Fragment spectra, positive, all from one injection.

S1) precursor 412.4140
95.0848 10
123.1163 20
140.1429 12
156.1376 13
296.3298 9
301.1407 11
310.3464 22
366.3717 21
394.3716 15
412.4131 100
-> Best ion formula, uncertain: C26H54NO2+. A better scan would help confirm this. It comes off at 31.6 min.
Peaks:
95.0848 C7H11+
123.1163 C9H15+
140.1429 C9H18N+
156.1376 C9H18NO+
296.3298 C20H42N+
310.3464 C21H44N+
366.3717 C24H48NO+ (loss of C2H6O)
412.4131 precursor

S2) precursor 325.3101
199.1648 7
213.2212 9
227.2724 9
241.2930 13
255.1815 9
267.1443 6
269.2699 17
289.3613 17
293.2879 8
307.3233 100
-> The ion is C21H41O2+. A better scan would help confirm this. Some main peaks are unassigned, so the spectrum may be mixed. It comes off at 32.0 min.

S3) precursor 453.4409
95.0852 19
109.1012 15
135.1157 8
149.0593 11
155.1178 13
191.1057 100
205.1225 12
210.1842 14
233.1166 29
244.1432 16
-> Low-mass fragments fit 109.1012 C8H13+, 95.0852 C7H11+. Tentative formulas, best first: C28H57N2O2+ (62% of fragment height). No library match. It comes off at 31.6 min.

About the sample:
Organism or sample type: Homo sapiens
Mass spectrometer: LTQ Orbitrap Velos
Run details: treatment: mock infection (control); method: lipidomics LC-MS/MS, HSST3 column, positive mode; material: primary lung fibroblasts; time: 12 h
Study: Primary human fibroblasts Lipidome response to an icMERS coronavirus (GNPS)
